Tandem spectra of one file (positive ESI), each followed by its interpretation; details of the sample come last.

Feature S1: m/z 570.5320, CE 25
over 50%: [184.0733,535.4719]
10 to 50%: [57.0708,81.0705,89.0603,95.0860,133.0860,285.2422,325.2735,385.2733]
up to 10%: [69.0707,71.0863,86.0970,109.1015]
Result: By mass alone: 109.1015 C8H13+, 95.0860 C7H11+, 89.0603 C4H9O2+, 86.0970 C5H12N+, 81.0705 C6H9+, 71.0863 C5H11+, 69.0707 C5H9+. Commonly read as 89.0603 (polyethylene glycol unit), though other structures fit.

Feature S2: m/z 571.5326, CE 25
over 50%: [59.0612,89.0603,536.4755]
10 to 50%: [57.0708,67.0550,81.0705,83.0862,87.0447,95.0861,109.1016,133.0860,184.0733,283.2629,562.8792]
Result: By mass alone: 109.1016 C8H13+, 95.0861 C7H11+, 89.0603 C4H9O2+, 87.0447 C4H7O2+, 83.0862 C6H11+, 81.0705 C6H9+, 67.0550 C5H7+, 59.0612 C2H7N2+. Commonly read as 89.0603 (polyethylene glycol unit), though other structures fit.

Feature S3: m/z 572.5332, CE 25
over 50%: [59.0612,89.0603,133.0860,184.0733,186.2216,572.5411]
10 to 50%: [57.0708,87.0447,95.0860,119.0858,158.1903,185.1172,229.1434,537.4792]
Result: By mass alone: 95.0860 C7H11+, 89.0603 C4H9O2+, 87.0447 C4H7O2+, 59.0612 C2H7N2+. Commonly read as 89.0603 (polyethylene glycol unit), though other structures fit.

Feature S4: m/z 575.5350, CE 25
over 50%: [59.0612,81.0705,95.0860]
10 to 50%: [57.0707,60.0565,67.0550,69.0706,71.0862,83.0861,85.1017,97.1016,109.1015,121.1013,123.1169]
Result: By mass alone: 109.1015 C8H13+, 97.1016 C7H13+, 95.0860 C7H11+, 85.1017 C6H13+, 83.0861 C6H11+, 81.0705 C6H9+, 71.0862 C5H11+, 69.0706 C5H9+, 67.0550 C5H7+, 59.0612 C2H7N2+, 57.0707 C4H9+.

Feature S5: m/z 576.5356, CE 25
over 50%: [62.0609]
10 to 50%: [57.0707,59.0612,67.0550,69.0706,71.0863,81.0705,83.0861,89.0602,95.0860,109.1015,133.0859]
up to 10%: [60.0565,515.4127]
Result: Best ion formula, uncertain: C37H70NO3+. This scan alone may not settle the call. (p = 0.87).
Fragment ions: 109.1015 = C8H13+ | 95.0860 = C7H11+ | 83.0861 = C6H11+ | 81.0705 = C6H9+ | 71.0863 = C5H11+ | 69.0706 = C5H9+ | 67.0550 = C5H7+ | 57.0707 = C4H9+

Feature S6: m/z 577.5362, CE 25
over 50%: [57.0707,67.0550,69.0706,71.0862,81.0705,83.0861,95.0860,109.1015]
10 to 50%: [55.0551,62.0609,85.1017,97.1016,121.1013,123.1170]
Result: By mass alone: 109.1015 C8H13+, 97.1016 C7H13+, 95.0860 C7H11+, 85.1017 C6H13+, 83.0861 C6H11+, 81.0705 C6H9+, 71.0862 C5H11+, 69.0706 C5H9+, 67.0550 C5H7+, 62.0609 C2H8NO+, 57.0707 C4H9+.

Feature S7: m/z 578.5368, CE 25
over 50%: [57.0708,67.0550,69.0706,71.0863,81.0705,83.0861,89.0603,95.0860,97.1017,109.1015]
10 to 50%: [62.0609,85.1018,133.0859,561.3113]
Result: By mass alone: 109.1015 C8H13+, 97.1017 C7H13+, 95.0860 C7H11+, 89.0603 C4H9O2+, 85.1018 C6H13+, 83.0861 C6H11+, 81.0705 C6H9+, 71.0863 C5H11+, 69.0706 C5H9+, 67.0550 C5H7+, 62.0609 C2H8NO+, 57.0708 C4H9+. Commonly read as 89.0603 (polyethylene glycol unit), though other structures fit.

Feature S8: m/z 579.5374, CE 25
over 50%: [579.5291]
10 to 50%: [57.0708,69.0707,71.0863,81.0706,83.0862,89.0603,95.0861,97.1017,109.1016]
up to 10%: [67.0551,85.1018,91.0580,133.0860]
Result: By mass alone: 109.1016 C8H13+, 97.1017 C7H13+, 95.0861 C7H11+, 89.0603 C4H9O2+, 85.1018 C6H13+, 83.0862 C6H11+, 81.0706 C6H9+, 71.0863 C5H11+, 69.0707 C5H9+, 67.0551 C5H7+. Commonly read as 89.0603 (polyethylene glycol unit), though other structures fit.

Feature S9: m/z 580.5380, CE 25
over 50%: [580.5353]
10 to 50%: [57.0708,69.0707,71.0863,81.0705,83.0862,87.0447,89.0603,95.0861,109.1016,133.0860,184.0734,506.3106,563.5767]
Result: By mass alone: 109.1016 C8H13+, 95.0861 C7H11+, 89.0603 C4H9O2+, 87.0447 C4H7O2+, 83.0862 C6H11+, 81.0705 C6H9+, 71.0863 C5H11+, 69.0707 C5H9+. Commonly read as 89.0603 (polyethylene glycol unit), though other structures fit.

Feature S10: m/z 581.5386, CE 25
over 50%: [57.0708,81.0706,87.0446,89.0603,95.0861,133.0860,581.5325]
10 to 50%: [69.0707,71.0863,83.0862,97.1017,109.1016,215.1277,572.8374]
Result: By mass alone: 109.1016 C8H13+, 97.1017 C7H13+, 95.0861 C7H11+, 89.0603 C4H9O2+, 87.0446 C4H7O2+, 83.0862 C6H11+, 81.0706 C6H9+, 71.0863 C5H11+, 69.0707 C5H9+. Commonly read as 89.0603 (polyethylene glycol unit), though other structures fit.

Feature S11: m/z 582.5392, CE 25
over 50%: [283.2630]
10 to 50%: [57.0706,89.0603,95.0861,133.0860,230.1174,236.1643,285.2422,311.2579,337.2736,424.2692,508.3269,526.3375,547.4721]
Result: By mass alone: 95.0861 C7H11+, 89.0603 C4H9O2+, 57.0706 C4H9+. Commonly read as 89.0603 (polyethylene glycol unit), though other structures fit.

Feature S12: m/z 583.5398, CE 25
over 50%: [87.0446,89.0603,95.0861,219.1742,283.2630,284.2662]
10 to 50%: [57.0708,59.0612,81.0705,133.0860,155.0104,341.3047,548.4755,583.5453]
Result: By mass alone: 95.0861 C7H11+, 89.0603 C4H9O2+, 87.0446 C4H7O2+, 81.0705 C6H9+, 59.0612 C2H7N2+. Commonly read as 89.0603 (polyethylene glycol unit), though other structures fit.

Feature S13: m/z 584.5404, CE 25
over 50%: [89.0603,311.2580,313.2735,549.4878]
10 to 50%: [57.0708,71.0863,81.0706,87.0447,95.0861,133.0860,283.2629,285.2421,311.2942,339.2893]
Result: By mass alone: 95.0861 C7H11+, 89.0603 C4H9O2+, 87.0447 C4H7O2+, 81.0706 C6H9+, 71.0863 C5H11+. Commonly read as 89.0603 (polyethylene glycol unit), though other structures fit.

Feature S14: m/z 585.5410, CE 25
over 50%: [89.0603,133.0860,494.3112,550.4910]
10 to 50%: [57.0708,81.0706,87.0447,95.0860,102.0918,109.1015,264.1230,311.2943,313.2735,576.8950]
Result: By mass alone: 109.1015 C8H13+, 102.0918 C5H12NO+, 95.0860 C7H11+, 89.0603 C4H9O2+, 87.0447 C4H7O2+, 81.0706 C6H9+. Commonly read as 89.0603 (polyethylene glycol unit), though other structures fit.

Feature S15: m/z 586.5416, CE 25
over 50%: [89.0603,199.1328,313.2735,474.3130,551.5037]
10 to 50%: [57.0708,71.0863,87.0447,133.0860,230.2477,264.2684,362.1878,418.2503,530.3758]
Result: The ion is C35H72NO5+.

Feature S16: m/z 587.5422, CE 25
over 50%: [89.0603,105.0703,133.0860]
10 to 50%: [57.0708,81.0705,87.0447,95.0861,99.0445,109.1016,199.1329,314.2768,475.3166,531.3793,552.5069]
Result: Precursor loses H2O + NH3 to 552.5069. By mass alone: 109.1016 C8H13+, 105.0703 C8H9+, 99.0445 C5H7O2+, 95.0861 C7H11+, 89.0603 C4H9O2+, 87.0447 C4H7O2+, 81.0705 C6H9+. Commonly read as 89.0603 (polyethylene glycol unit), though other structures fit.

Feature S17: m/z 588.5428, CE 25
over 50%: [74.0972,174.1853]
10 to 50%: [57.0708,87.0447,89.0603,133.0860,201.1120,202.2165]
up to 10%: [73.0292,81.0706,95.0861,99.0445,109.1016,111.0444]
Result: By mass alone: 109.1016 C8H13+, 99.0445 C5H7O2+, 95.0861 C7H11+, 89.0603 C4H9O2+, 87.0447 C4H7O2+, 81.0706 C6H9+, 74.0972 C4H12N+, 73.0292 C3H5O2+. Commonly read as 89.0603 (polyethylene glycol unit), though other structures fit.

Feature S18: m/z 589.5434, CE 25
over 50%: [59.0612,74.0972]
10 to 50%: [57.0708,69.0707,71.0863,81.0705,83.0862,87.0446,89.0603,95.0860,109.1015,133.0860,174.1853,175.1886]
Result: By mass alone: 109.1015 C8H13+, 95.0860 C7H11+, 89.0603 C4H9O2+, 87.0446 C4H7O2+, 83.0862 C6H11+, 81.0705 C6H9+, 74.0972 C4H12N+, 71.0863 C5H11+, 69.0707 C5H9+, 59.0612 C2H7N2+. Commonly read as 89.0603 (polyethylene glycol unit), though other structures fit.

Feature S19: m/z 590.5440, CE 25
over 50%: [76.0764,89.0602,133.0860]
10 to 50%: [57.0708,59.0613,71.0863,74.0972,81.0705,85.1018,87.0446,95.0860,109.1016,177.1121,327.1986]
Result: By mass alone: 109.1016 C8H13+, 95.0860 C7H11+, 89.0602 C4H9O2+, 87.0446 C4H7O2+, 85.1018 C6H13+, 81.0705 C6H9+, 76.0764 C3H10NO+, 74.0972 C4H12N+, 71.0863 C5H11+, 59.0613 C2H7N2+. Commonly read as 89.0602 (polyethylene glycol unit), though other structures fit.

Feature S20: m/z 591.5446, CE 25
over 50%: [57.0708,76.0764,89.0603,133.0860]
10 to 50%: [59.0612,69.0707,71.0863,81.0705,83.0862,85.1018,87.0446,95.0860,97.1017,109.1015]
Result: By mass alone: 109.1015 C8H13+, 97.1017 C7H13+, 95.0860 C7H11+, 89.0603 C4H9O2+, 87.0446 C4H7O2+, 85.1018 C6H13+, 83.0862 C6H11+, 81.0705 C6H9+, 76.0764 C3H10NO+, 71.0863 C5H11+, 69.0707 C5H9+, 59.0612 C2H7N2+. Commonly read as 89.0603 (polyethylene glycol unit), though other structures fit.

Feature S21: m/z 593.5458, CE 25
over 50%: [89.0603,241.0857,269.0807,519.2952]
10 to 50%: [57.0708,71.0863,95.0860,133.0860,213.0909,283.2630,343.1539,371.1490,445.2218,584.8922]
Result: By mass alone: 95.0860 C7H11+, 89.0603 C4H9O2+, 71.0863 C5H11+. Commonly read as 89.0603 (polyethylene glycol unit), though other structures fit.

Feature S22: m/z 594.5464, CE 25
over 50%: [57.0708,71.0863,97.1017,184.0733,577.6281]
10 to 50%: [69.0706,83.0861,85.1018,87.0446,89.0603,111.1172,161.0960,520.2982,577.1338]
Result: By mass alone: 111.1172 C8H15+, 97.1017 C7H13+, 89.0603 C4H9O2+, 87.0446 C4H7O2+, 85.1018 C6H13+, 83.0861 C6H11+, 71.0863 C5H11+, 69.0706 C5H9+. Commonly read as 89.0603 (polyethylene glycol unit), though other structures fit.

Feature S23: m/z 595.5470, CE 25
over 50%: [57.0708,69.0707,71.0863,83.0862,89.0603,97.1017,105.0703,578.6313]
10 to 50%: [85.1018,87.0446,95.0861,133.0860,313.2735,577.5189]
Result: By mass alone: 105.0703 C8H9+, 97.1017 C7H13+, 95.0861 C7H11+, 89.0603 C4H9O2+, 87.0446 C4H7O2+, 85.1018 C6H13+, 83.0862 C6H11+, 71.0863 C5H11+, 69.0707 C5H9+. Commonly read as 89.0603 (polyethylene glycol unit), though other structures fit.

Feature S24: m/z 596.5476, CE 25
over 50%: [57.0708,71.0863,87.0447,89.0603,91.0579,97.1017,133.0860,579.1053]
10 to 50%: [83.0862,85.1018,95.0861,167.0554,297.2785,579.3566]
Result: By mass alone: 97.1017 C7H13+, 95.0861 C7H11+, 89.0603 C4H9O2+, 87.0447 C4H7O2+, 85.1018 C6H13+, 83.0862 C6H11+, 71.0863 C5H11+. Commonly read as 89.0603 (polyethylene glycol unit), though other structures fit.

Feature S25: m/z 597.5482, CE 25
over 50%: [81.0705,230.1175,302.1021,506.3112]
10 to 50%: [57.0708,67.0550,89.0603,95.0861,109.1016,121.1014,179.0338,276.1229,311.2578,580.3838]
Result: By mass alone: 109.1016 C8H13+, 95.0861 C7H11+, 89.0603 C4H9O2+, 81.0705 C6H9+, 67.0550 C5H7+. Commonly read as 89.0603 (polyethylene glycol unit), though other structures fit.

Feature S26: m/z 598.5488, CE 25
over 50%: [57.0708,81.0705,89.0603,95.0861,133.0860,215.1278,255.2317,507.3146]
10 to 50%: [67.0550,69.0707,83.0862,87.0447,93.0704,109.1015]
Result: By mass alone: 109.1015 C8H13+, 95.0861 C7H11+, 93.0704 C7H9+, 89.0603 C4H9O2+, 87.0447 C4H7O2+, 83.0862 C6H11+, 81.0705 C6H9+, 69.0707 C5H9+, 67.0550 C5H7+. Commonly read as 89.0603 (polyethylene glycol unit), though other structures fit.

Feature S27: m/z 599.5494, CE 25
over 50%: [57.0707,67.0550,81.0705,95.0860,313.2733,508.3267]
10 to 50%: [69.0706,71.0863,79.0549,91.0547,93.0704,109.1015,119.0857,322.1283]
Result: By mass alone: 109.1015 C8H13+, 95.0860 C7H11+, 93.0704 C7H9+, 91.0547 C7H7+, 81.0705 C6H9+, 79.0549 C6H7+, 71.0863 C5H11+, 69.0706 C5H9+, 67.0550 C5H7+, 57.0707 C4H9+. Commonly read as 91.0547 (benzyl or tropylium), though other structures fit.

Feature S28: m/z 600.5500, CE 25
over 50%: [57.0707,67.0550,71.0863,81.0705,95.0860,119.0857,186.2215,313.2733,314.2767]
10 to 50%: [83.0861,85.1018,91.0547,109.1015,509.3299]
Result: By mass alone: 109.1015 C8H13+, 95.0860 C7H11+, 91.0547 C7H7+, 85.1018 C6H13+, 83.0861 C6H11+, 81.0705 C6H9+, 71.0863 C5H11+, 67.0550 C5H7+, 57.0707 C4H9+. Commonly read as 91.0547 (benzyl or tropylium), though other structures fit.

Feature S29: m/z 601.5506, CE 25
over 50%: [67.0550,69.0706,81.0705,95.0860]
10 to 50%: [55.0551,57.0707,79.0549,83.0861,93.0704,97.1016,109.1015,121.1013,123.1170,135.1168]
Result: By mass alone: 109.1015 C8H13+, 97.1016 C7H13+, 95.0860 C7H11+, 93.0704 C7H9+, 83.0861 C6H11+, 81.0705 C6H9+, 79.0549 C6H7+, 69.0706 C5H9+, 67.0550 C5H7+, 57.0707 C4H9+.

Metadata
Species: Mus musculus
MS platform: Thermo Q Exactive Plus Orbitrap
Sample: time: 12 weeks; treatment: 50 nm polystyrene nanoplastic; dose: 100 mg/kg body weight weekly; material: liver; chromatography: None (Direct infusion); condition: 50 nm
Project: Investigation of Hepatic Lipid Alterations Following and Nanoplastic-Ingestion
